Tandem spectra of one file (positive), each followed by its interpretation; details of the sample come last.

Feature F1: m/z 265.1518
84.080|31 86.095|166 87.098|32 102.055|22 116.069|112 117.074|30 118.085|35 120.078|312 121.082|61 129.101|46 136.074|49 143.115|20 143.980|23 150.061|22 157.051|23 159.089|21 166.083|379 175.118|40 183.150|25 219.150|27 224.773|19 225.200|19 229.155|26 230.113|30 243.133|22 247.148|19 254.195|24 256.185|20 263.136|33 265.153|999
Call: Ion C14H21N2O3+, likely [M+H]+ of C14H20N2O3; structure open. Class: Carboxylic acids and derivatives. It comes off at 2.2 min.
Annotated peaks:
  m/z 84.080 C5H10N+ loss of C9H11NO3
  m/z 86.095 C5H12N+ loss of C9H9NO3
  m/z 102.055 C4H8NO2+ loss of C10H13NO
  m/z 116.069 C5H10NO2+ loss of C9H11NO
  m/z 118.085 C5H12NO2+ loss of C9H9NO
  m/z 120.078 C8H10N+ loss of C6H11NO3
  m/z 129.101 C6H13N2O+ loss of C8H8O2
  m/z 136.074 C8H10NO+ loss of C6H11NO2
  m/z 143.115 C7H15N2O+ loss of C7H6O2
  m/z 159.089 C10H11N2+ loss of C4H10O3
  m/z 230.113 C14H16NO2+ loss of H2O + NH3
  m/z 265.153 precursor
Possible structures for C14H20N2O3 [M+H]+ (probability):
  Valylphenylalanine, CC(C)C(N)C(=O)NC(Cc1ccccc1)C(=O)O (30%)
  other (70%)

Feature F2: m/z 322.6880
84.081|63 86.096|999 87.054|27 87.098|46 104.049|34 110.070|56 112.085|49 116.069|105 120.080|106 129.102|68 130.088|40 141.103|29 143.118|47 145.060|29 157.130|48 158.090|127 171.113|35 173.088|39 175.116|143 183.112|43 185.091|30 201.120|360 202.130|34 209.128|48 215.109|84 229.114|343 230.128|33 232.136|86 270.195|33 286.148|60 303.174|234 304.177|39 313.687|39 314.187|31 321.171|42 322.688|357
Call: By mass alone: 120.080 C8H10N+, 116.069 C5H10NO2+, 86.096 C5H12N+, 84.081 C5H10N+. Formula: undetermined. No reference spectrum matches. It comes off at 2.2 min.

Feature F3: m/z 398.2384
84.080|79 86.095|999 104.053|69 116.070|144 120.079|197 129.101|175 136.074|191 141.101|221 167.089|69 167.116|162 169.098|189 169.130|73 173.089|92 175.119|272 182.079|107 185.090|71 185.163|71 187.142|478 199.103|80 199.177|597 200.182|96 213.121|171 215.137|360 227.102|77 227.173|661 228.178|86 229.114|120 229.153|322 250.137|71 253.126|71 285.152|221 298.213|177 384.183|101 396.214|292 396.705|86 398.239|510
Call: By mass alone: 116.070 C5H10NO2+, 86.095 C5H12N+, 84.080 C5H10N+. Formula: undetermined. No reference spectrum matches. It comes off at 2.3 min.

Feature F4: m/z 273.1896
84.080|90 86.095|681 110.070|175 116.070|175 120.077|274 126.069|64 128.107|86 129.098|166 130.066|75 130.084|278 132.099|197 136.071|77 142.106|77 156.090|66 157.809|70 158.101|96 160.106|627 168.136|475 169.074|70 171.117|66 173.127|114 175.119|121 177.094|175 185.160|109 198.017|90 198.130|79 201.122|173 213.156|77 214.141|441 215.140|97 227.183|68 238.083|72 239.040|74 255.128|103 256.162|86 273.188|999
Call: Ion C12H25N4O3+, likely [M+H]+ of C12H24N4O3; structure open. Class: Carboxylic acids and derivatives. A better scan would help confirm this. It comes off at 2.3 min.
Annotated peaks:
  m/z 84.080 C5H10N+ loss of C7H15N3O3
  m/z 86.095 C5H12N+ loss of C7H13N3O3
  m/z 110.070 C5H8N3+ loss of C7H17NO3
  m/z 116.070 C5H10NO2+ loss of C7H15N3O
  m/z 128.107 C7H14NO+ loss of C5H11N3O2
  m/z 130.084 C6H12NO2+ loss of C6H13N3O
  m/z 136.071 C3H10N3O3+ loss of C9H15N
  m/z 160.106 C6H14N3O2+ loss of C6H11NO
  m/z 168.136 C10H18NO+ loss of C2H7N3O2
  m/z 173.127 C8H17N2O2+ loss of C4H8N2O
  m/z 201.122 C9H17N2O3+ loss of C3H8N2
  m/z 213.156 C11H21N2O2+ loss of CH4N2O
  m/z 214.141 C11H20NO3+ loss of CH5N3
  m/z 227.183 C11H23N4O+ loss of CH2O2
  m/z 256.162 C12H22N3O3+ loss of NH3
  m/z 273.188 precursor
Possible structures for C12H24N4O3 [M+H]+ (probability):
  CCC(C)C(NC(=O)CCCCNC(=N)N)C(=O)O (in silico) (11%)
  CC(C)CC(NC(=O)CCCCNC(=N)N)C(=O)O (in silico) (7%)
  other (82%)

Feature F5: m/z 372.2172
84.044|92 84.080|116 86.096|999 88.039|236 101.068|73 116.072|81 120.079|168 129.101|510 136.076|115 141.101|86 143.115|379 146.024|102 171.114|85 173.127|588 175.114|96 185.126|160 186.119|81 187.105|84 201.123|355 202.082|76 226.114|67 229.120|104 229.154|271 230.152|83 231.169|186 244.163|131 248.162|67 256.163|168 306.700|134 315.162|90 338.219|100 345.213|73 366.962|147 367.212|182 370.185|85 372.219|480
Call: By mass alone: 101.068 C4H9N2O+, 88.039 C3H6NO2+, 86.096 C5H12N+, 84.080 C5H10N+, 84.044 C4H6NO+. Formula: undetermined. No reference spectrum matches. It comes off at 2.3 min.

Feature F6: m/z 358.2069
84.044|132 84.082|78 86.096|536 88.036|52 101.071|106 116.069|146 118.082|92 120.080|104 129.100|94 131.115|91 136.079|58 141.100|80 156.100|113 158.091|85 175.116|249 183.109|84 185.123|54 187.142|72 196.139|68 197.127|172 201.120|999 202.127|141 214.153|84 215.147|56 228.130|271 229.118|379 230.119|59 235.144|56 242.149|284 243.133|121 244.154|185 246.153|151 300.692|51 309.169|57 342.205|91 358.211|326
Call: By mass alone: 120.080 C8H10N+, 116.069 C5H10NO2+, 101.071 C4H9N2O+, 86.096 C5H12N+, 84.044 C4H6NO+. Formula: undetermined. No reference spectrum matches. It comes off at 2.3 min.

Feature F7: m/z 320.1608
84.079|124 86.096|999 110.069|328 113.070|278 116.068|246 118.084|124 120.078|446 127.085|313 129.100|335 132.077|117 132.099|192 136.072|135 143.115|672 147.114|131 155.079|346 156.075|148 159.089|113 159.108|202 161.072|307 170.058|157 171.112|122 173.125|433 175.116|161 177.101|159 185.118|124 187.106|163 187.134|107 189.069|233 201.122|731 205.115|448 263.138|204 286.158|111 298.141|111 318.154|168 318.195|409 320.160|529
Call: Ion C16H22N3O4+, likely [M+H]+ of C16H21N3O4; structure open. A better scan would help confirm this. It comes off at 2.3 min.
Annotated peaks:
  m/z 84.079 C5H10N+
  m/z 86.096 C5H12N+
  m/z 110.069 C5H8N3+
  m/z 113.070 C5H9N2O+
  m/z 116.068 C5H10NO2+
  m/z 118.084 C5H12NO2+
  m/z 120.078 C8H10N+
  m/z 127.085 C6H11N2O+ loss of C10H11NO3
  m/z 129.100 C6H13N2O+ loss of C10H9NO3
  m/z 132.099 C6H14NO2+ loss of C10H8N2O2
  m/z 143.115 C7H15N2O+ loss of C9H7NO3
  m/z 155.079 C7H11N2O2+ loss of C9H11NO2
  m/z 156.075 C6H10N3O2+ loss of C10H12O2
  m/z 159.089 C10H11N2+ loss of C6H11NO4
  m/z 170.058 C11H8NO+ loss of C5H14N2O3
  m/z 171.112 C8H15N2O2+ loss of C8H7NO2
  m/z 177.101 C10H13N2O+ loss of C6H9NO3
  m/z 187.106 C8H15N2O3+ loss of C8H7NO
  m/z 189.069 C15H9+ loss of CH13N3O4
  m/z 201.122 C9H17N2O3+ loss of C7H5NO
  m/z 205.115 C8H17N2O4+ loss of C8H5N
  m/z 263.138 C14H19N2O3+ loss of C2H3NO
  m/z 320.160 precursor
Possible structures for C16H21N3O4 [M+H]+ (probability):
  Gly-Phe-Pro, NCC(=O)NC(Cc1ccccc1)C(=O)N1CCCC1C(=O)O (7%)
  Gly-Pro-Phe, NCC(=O)N1CCCC1C(=O)NC(Cc1ccccc1)C(=O)O (7%)
  other (86%)

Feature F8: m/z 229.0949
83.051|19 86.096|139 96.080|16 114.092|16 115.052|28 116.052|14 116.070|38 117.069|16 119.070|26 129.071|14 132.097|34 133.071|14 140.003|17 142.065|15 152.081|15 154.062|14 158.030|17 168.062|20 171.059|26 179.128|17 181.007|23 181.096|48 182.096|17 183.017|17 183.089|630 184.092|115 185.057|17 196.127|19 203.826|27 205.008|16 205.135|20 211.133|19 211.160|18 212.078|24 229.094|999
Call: [M+H]+ of C13H12N2O2; best candidate, uncertain: CC1=NC(C(=O)O)Cc2c1[nH]c1ccccc21. A better scan would help confirm this. It comes off at 2.3 min.
Annotated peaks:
  m/z 115.052 C9H7+ loss of C4H6N2O2
  m/z 183.089 C12H11N2+ loss of CH2O2
  m/z 229.094 precursor
Possible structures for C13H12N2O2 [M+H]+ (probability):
  CC1=NC(C(=O)O)Cc2c1[nH]c1ccccc21 (67%)
  other (33%)

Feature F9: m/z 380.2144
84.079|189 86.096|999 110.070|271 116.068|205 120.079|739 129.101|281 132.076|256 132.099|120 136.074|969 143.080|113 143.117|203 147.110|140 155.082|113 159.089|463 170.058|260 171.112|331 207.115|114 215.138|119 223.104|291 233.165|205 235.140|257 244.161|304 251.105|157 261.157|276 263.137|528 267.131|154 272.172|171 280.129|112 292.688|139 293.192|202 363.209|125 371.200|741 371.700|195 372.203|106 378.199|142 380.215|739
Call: Ion formula probably C19H30N3O5+. A better scan would help confirm this. It comes off at 2.3 min.
Annotated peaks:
  m/z 84.079 C5H10N+
  m/z 86.096 C5H12N+
  m/z 110.070 C5H8N3+
  m/z 116.068 C5H10NO2+
  m/z 120.079 C8H10N+
  m/z 129.101 C6H13N2O+
  m/z 132.076 C4H10N3O2+
  m/z 132.099 C6H14NO2+
  m/z 136.074 C8H10NO+
  m/z 143.080 C6H11N2O2+
  m/z 143.117 C7H15N2O+
  m/z 147.110 C6H15N2O2+
  m/z 159.089 C10H11N2+
  m/z 170.058 C11H8NO+
  m/z 171.112 C8H15N2O2+
  m/z 207.115 C16H15+ loss of C3H15N3O5
  m/z 215.138 C10H19N2O3+ loss of C9H11NO2
  m/z 223.104 C11H15N2O3+ loss of C8H15NO2
  m/z 251.105 C17H15O2+ loss of C2H15N3O3
  m/z 261.157 C15H21N2O2+ loss of C4H9NO3
  m/z 263.137 C14H19N2O3+ loss of C5H11NO2
  m/z 267.131 C13H19N2O4+ loss of C6H11NO
  m/z 272.172 C16H22N3O+ loss of C3H8O4
  m/z 280.129 C18H18NO2+ loss of CH12N2O3
  m/z 380.215 precursor
Possible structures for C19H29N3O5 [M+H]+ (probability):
  Leu-Phe-Thr, CC(C)CC(N)C(=O)NC(Cc1ccccc1)C(=O)NC(C(=O)O)C(C)O (5%)
  Phe-Ile-Thr, CCC(C)C(NC(=O)C(N)Cc1ccccc1)C(=O)NC(C(=O)O)C(C)O (5%)
  Phe-Leu-Thr, CC(C)CC(NC(=O)C(N)Cc1ccccc1)C(=O)NC(C(=O)O)C(C)O (4%)
  Ile-Phe-Thr, CCC(C)C(N)C(=O)NC(Cc1ccccc1)C(=O)NC(C(=O)O)C(C)O (3%)
  other (83%)

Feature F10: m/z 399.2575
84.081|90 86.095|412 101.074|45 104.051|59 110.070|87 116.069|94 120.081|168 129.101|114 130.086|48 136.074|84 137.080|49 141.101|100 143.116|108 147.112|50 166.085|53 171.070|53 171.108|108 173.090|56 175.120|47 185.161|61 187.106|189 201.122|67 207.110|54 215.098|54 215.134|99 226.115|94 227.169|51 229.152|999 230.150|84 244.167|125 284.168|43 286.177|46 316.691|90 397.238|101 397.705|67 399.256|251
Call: Ion formula probably C19H35N4O5+. It comes off at 2.3 min.
Annotated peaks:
  m/z 84.081 C5H10N+
  m/z 86.095 C5H12N+
  m/z 110.070 C5H8N3+
  m/z 116.069 C5H10NO2+
  m/z 120.081 C8H10N+
  m/z 129.101 C6H13N2O+
  m/z 130.086 C6H12NO2+
  m/z 136.074 C8H10NO+
  m/z 141.101 C7H13N2O+
  m/z 143.116 C7H15N2O+
  m/z 147.112 C6H15N2O2+
  m/z 166.085 C9H12NO2+
  m/z 173.090 C7H13N2O3+
  m/z 175.120 C11H15N2+
  m/z 185.161 C10H21N2O+
  m/z 187.106 C8H15N2O3+
  m/z 201.122 C9H17N2O3+ loss of C10H18N2O2
  m/z 207.110 C11H15N2O2+ loss of C8H20N2O3
  m/z 226.115 C10H16N3O3+ loss of C9H19NO2
  m/z 229.152 C11H21N2O3+ loss of C8H14N2O2
  m/z 244.167 C16H22NO+ loss of C3H13N3O4
  m/z 286.177 C18H24NO2+ loss of CH11N3O3
  m/z 399.256 precursor

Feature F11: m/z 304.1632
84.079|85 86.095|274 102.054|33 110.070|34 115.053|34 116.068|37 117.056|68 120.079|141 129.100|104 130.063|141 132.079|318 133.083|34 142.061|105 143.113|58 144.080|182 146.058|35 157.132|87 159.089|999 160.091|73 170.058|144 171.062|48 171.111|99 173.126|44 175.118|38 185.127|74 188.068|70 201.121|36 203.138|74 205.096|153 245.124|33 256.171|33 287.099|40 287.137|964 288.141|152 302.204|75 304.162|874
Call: [M+H]+ of C16H21N3O3; a weak lead is tryptophylvaline, CC(C)C(NC(=O)C(N)Cc1c[nH]c2ccccc12)C(=O)O or something close to it. It comes off at 2.4 min.
Annotated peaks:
  m/z 84.079 C5H10N+
  m/z 86.095 C5H12N+
  m/z 120.079 C8H10N+ loss of C8H12N2O3
  m/z 129.100 C6H13N2O+ loss of C10H9NO2
  m/z 130.063 C9H8N+ loss of C7H14N2O3
  m/z 132.079 C9H10N+ loss of C7H12N2O3
  m/z 144.080 C10H10N+ loss of C6H12N2O3
  m/z 157.132 C8H17N2O+ loss of C8H5NO2
  m/z 159.089 C10H11N2+ loss of C6H11NO3
  m/z 170.058 C11H8NO+ loss of C5H14N2O2
  m/z 171.111 C8H15N2O2+ loss of C8H7NO
  m/z 173.126 C8H17N2O2+ loss of C8H5NO
  m/z 185.127 C9H17N2O2+ loss of C7H5NO
  m/z 188.068 C11H10NO2+ loss of C5H12N2O
  m/z 205.096 C11H13N2O2+ loss of C5H9NO
  m/z 287.137 C16H19N2O3+ loss of NH3
  m/z 304.162 precursor
Possible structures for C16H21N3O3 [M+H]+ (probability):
  tryptophylvaline, CC(C)C(NC(=O)C(N)Cc1c[nH]c2ccccc12)C(=O)O (54%)
  Val-trp, CC(C)C(N)C(=O)NC(Cc1c[nH]c2ccccc12)C(=O)O (11%)
  other (35%)

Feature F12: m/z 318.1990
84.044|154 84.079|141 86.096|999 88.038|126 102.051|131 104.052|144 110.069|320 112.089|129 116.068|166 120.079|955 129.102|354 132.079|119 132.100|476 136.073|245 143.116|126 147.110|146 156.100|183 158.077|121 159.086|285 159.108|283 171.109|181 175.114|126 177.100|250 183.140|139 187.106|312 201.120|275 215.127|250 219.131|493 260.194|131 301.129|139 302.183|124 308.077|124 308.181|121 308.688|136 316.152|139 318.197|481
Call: Ion formula probably C14H28N3O5+. A better scan would help confirm this. It comes off at 2.4 min.
Annotated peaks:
  m/z 84.044 C4H6NO+
  m/z 84.079 C5H10N+
  m/z 86.096 C5H12N+
  m/z 88.038 C3H6NO2+
  m/z 110.069 C5H8N3+
  m/z 116.068 C5H10NO2+
  m/z 120.079 C8H10N+ loss of C6H18N2O5
  m/z 129.102 C6H13N2O+ loss of C8H15NO4
  m/z 132.079 C9H10N+ loss of C5H18N2O5
  m/z 132.100 C6H14NO2+ loss of C8H14N2O3
  m/z 136.073 C8H10NO+ loss of C6H18N2O4
  m/z 143.116 C7H15N2O+ loss of C7H13NO4
  m/z 147.110 C6H15N2O2+ loss of C8H13NO3
  m/z 156.100 C8H14NO2+ loss of C6H14N2O3
  m/z 187.106 C8H15N2O3+ loss of C6H13NO2
  m/z 201.120 C9H17N2O3+ loss of C5H11NO2
  m/z 215.127 C11H19O4+ loss of C3H9N3O
  m/z 219.131 C9H19N2O4+ loss of C5H9NO
  m/z 260.194 C12H26N3O3+ loss of C2H2O2
  m/z 318.197 precursor
Possible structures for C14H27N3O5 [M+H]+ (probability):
  Ser-Ile-Val, CCC(C)C(NC(=O)C(N)CO)C(=O)NC(C(=O)O)C(C)C (15%)
  Leu-Ser-Val, CC(C)CC(N)C(=O)NC(CO)C(=O)NC(C(=O)O)C(C)C (7%)
  Ile-Ser-Val, CCC(C)C(N)C(=O)NC(CO)C(=O)NC(C(=O)O)C(C)C (7%)
  Ser-Leu-Val, CC(C)CC(NC(=O)C(N)CO)C(=O)NC(C(=O)O)C(C)C (5%)
  other (66%)

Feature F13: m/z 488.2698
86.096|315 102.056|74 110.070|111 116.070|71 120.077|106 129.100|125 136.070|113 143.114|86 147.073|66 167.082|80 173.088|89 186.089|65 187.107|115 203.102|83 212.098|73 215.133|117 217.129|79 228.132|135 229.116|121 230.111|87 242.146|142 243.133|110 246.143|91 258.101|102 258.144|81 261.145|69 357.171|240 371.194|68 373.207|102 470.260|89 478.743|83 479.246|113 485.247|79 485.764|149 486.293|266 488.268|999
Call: Neutral losses: H2O to 470.260. By mass alone: 116.070 C5H10NO2+, 86.096 C5H12N+. Formula: undetermined. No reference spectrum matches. It comes off at 2.4 min.

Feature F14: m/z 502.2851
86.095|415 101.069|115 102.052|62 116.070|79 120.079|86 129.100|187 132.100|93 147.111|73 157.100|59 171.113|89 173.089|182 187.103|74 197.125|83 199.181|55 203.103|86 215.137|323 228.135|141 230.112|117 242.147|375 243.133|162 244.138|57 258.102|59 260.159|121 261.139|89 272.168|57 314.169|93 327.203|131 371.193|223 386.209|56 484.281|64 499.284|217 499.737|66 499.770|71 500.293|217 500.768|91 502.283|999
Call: Ion C22H40N5O8+, likely [M+H]+ of C22H39N5O8; structure open. A better scan would help confirm this. It comes off at 2.4 min.
Annotated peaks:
  m/z 86.095 C5H12N+
  m/z 101.069 C4H9N2O+
  m/z 116.070 C5H10NO2+
  m/z 120.079 C8H10N+
  m/z 129.100 C6H13N2O+
  m/z 132.100 C6H14NO2+
  m/z 147.111 C6H15N2O2+
  m/z 157.100 C12H13+
  m/z 171.113 C8H15N2O2+
  m/z 215.137 C10H19N2O3+
  m/z 228.135 C15H18NO+
  m/z 230.112 C9H16N3O4+
  m/z 242.147 C11H20N3O3+
  m/z 243.133 C11H19N2O4+
  m/z 260.159 C11H22N3O4+
  m/z 272.168 C11H22N5O3+
  m/z 327.203 C20H27N2O2+ loss of C2H13N3O6
  m/z 371.193 C21H27N2O4+ loss of CH13N3O4
  m/z 502.283 precursor

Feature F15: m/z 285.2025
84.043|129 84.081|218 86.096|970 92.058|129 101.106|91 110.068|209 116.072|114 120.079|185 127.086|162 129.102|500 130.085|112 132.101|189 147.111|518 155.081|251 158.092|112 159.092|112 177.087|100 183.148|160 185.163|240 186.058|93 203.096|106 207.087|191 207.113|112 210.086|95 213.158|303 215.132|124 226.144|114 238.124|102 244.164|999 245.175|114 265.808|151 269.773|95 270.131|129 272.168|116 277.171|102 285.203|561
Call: By mass alone: 101.106 C5H13N2+, 86.096 C5H12N+, 84.081 C5H10N+. Formula: undetermined. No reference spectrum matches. It comes off at 2.4 min.

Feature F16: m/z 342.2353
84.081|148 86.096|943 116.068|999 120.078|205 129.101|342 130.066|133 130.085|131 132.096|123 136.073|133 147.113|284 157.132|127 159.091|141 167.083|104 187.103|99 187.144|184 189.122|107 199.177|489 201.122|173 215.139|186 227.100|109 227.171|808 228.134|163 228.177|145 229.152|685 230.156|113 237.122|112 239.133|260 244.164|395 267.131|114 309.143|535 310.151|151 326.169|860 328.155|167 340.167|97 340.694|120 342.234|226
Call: Ion C17H32N3O4+, likely [M+H]+ of C17H31N3O4; structure open. A better scan would help confirm this. It comes off at 2.4 min.
Annotated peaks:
  m/z 84.081 C5H10N+
  m/z 86.096 C5H12N+
  m/z 116.068 C5H10NO2+
  m/z 120.078 C8H10N+
  m/z 129.101 C6H13N2O+
  m/z 130.085 C6H12NO2+
  m/z 136.073 C8H10NO+
  m/z 157.132 C8H17N2O+ loss of C9H15NO3
  m/z 159.091 C10H11N2+ loss of C7H21NO4
  m/z 167.083 C13H11+ loss of C4H21N3O4
  m/z 187.144 C9H19N2O2+ loss of C8H13NO2
  m/z 189.122 C8H17N2O3+ loss of C9H15NO
  m/z 199.177 C11H23N2O+ loss of C6H9NO3
  m/z 201.122 C9H17N2O3+ loss of C8H15NO
  m/z 215.139 C10H19N2O3+ loss of C7H13NO
  m/z 227.100 C10H15N2O4+ loss of C7H17N
  m/z 227.171 C12H23N2O2+ loss of C5H9NO2
  m/z 229.152 C11H21N2O3+ loss of C6H11NO
  m/z 244.164 C11H22N3O3+ loss of C6H10O
  m/z 342.234 precursor
Possible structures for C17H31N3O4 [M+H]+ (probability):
  Leu-Ile-Pro, CCC(C)C(NC(=O)C(N)CC(C)C)C(=O)N1CCCC1C(=O)O (15%)
  Ile-Ile-Pro, CCC(C)C(N)C(=O)NC(C(=O)N1CCCC1C(=O)O)C(C)CC (14%)
  Ile-Leu-Pro, CCC(C)C(N)C(=O)NC(CC(C)C)C(=O)N1CCCC1C(=O)O (12%)
  Leu-Leu-Pro, CC(C)CC(N)C(=O)NC(CC(C)C)C(=O)N1CCCC1C(=O)O (11%)
  other (48%)

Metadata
Source: Mus musculus
Mass spectrometer: maXis
Preparation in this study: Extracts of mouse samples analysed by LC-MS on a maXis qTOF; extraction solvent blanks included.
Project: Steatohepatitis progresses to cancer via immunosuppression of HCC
